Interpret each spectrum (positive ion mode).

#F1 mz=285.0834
115.040 55 C5H7O3+
133.062 99
134.060 49 C8H8NO+
136.020 91
141.106 59
143.113 77
153.041 999 C5H5N4O2+
154.045 139
160.073 55
185.039 99
212.167 67
239.995 55
252.042 55
258.003 79
261.120 59
267.151 59
283.121 57
283.175 87
Result: Likely formula C10H12N4O6 ([M+H]+, ion C10H13N4O6+). tR 0.7 min.

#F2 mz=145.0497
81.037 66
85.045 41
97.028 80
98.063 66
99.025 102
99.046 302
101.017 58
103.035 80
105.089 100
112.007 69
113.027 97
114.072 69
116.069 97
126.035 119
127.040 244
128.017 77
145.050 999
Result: The ion is C6H9O4+. tR 0.7 min.

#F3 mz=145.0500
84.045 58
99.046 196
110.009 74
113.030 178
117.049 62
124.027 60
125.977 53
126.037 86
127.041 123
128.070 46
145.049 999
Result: The ion is C6H9O4+. tR 0.8 min.

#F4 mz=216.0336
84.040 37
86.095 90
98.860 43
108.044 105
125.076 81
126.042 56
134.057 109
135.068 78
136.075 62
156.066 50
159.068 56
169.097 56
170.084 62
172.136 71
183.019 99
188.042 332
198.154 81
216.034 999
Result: Best ion formula, uncertain: C8H10NO4S+. A better scan would help confirm this. tR 0.8 min.

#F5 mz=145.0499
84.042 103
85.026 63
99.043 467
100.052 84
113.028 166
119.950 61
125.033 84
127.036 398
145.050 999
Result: Best ion formula, uncertain: C6H9O4+. A better scan would help confirm this. tR 0.8 min.

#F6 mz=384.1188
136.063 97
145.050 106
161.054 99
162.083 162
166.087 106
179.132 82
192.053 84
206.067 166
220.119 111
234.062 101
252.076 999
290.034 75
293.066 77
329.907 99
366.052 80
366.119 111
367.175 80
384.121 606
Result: Losses from the precursor: C5H8O4 to 252.076. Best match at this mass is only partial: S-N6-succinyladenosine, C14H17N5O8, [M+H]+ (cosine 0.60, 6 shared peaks). tR 0.8 min.

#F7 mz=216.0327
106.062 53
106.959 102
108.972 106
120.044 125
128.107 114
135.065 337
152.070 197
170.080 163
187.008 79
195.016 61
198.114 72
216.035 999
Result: Best ion formula, uncertain: C8H10NO4S+. A better scan would help confirm this. tR 0.8 min.

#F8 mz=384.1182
90.057 76
97.029 85 C5H5O2+
136.068 144
145.050 106
162.078 224
166.086 165
177.069 73
187.010 78 C4H3N4O5+
188.055 118 C7H10NO5+
192.060 132
206.073 92 C13H8N3+
219.070 80
220.117 229
234.062 83
252.074 999 C9H10N5O4+
253.075 161
382.154 99
384.115 919 C14H18N5O8+ precursor
Result: Tentatively S-N6-succinyladenosine, O=C(O)CC(Nc1ncnc2c1ncn2C1OC(CO)C(O)C1O)C(=O)O or a related isomer (C14H17N5O8, [M+H]+). tR 0.8 min.
Chance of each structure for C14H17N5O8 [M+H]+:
- S-N6-succinyladenosine, O=C(O)CC(Nc1ncnc2c1ncn2C1OC(CO)C(O)C1O)C(=O)O (0.43)
- other (0.57)

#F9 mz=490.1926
97.028 137 C5H5O2+
127.041 123
130.038 78
153.108 92
154.049 78 C7H8NO3+
166.086 274 C9H12NO2+
177.009 78
217.098 92
264.120 139
292.118 324 C15H18NO5+
293.119 123
310.130 997 C15H20NO6+
365.014 87
472.130 106
472.185 999 C21H30NO11+ (H2O lost)
473.193 262
488.169 80
490.189 274 C21H32NO12+ precursor
Result: Best ion formula, uncertain: C21H32NO12+. tR 0.8 min.

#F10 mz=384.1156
131.072 81
162.074 98
166.090 66
192.055 81
203.137 71
206.076 115
220.119 81
234.063 206
250.075 83 C13H8N5O+
252.007 69
252.072 999
253.071 166
258.034 69
265.052 71
279.042 71
285.086 95
362.899 71
384.118 859 C14H18N5O8+ precursor
Result: [M+H]+ of C14H17N5O8, probably S-N6-succinyladenosine, O=C(O)CC(Nc1ncnc2c1ncn2C1OC(CO)C(O)C1O)C(=O)O. tR 0.8 min.
Chance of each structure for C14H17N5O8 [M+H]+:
- S-N6-succinyladenosine, O=C(O)CC(Nc1ncnc2c1ncn2C1OC(CO)C(O)C1O)C(=O)O (0.85)
- other (0.15)

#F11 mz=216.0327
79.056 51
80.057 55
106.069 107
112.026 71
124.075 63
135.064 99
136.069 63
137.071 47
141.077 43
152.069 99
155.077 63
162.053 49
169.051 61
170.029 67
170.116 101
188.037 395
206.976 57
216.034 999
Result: Best ion formula, uncertain: C8H10NO4S+. A better scan would help confirm this. tR 0.9 min.

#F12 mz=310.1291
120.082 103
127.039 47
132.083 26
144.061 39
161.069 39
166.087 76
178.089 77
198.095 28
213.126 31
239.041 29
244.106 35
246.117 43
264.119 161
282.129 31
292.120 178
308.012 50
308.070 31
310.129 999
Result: The ion is C15H20NO6+. tR 0.9 min.

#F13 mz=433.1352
127.039 822 C6H7O3+
136.032 97
136.055 131
141.052 97
155.060 116
162.026 113
165.052 204
179.050 198 C13H7O+
226.090 131
243.076 125
243.095 171
250.098 253
253.073 292 C12H13O6+
270.098 165
271.082 999 C12H15O7+
272.086 128
305.086 113 C12H17O9+
319.039 134
Result: Best ion formula, uncertain: C18H25O12+. A better scan would help confirm this. tR 0.9 min.

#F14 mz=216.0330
95.073 31
96.044 34 C5H6NO+
97.029 38 C5H5O2+
105.046 38
106.065 91 C7H8N+
108.045 164 C6H6NO+
109.002 41
122.062 44
134.059 177 C8H8NO+ (H2O3S lost)
135.070 109
136.076 42
151.040 33 C8H7O3+ (H3NOS lost)
152.075 95
170.993 36
188.017 45
188.039 178 C7H10NO3S+ (CO lost)
211.013 86
216.033 999 C8H10NO4S+ precursor
Result: Likely formula C8H9NO4S ([M+H]+, ion C8H10NO4S+). tR 0.9 min.

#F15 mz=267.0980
114.058 89
120.045 999 C7H6NO+
127.981 78
130.050 111 C5H8NO3+
137.044 100 C4H9O5+
163.982 130
169.060 104 C7H9N2O3+ (C5H6O2 lost)
171.090 100
177.009 89
194.082 78 C10H12NO3+ (C2H3NO2 lost)
196.025 115 C8H6NO5+ (C4H9N lost)
209.035 89
209.107 89
212.977 78
224.020 141
227.012 126
248.027 100
267.102 100
Result: Likely formula C12H14N2O5 ([M+H]+, ion C12H15N2O5+). tR 1.0 min.
Chance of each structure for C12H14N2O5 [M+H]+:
- Aminobenzoyl-glutamate, Nc1ccc(C(=O)NC(CCC(=O)O)C(=O)O)cc1 (0.39)
- other (0.61)

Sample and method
Organism: Mus musculus
Acquired on: Bruker impact HD (Q-TOF)
Time: embryonic day 17.5
Material: maternal liver
Dataset: Maternal and fetal metabolites during MIA (mouse) Streptomycin/control E17.5
Keywords: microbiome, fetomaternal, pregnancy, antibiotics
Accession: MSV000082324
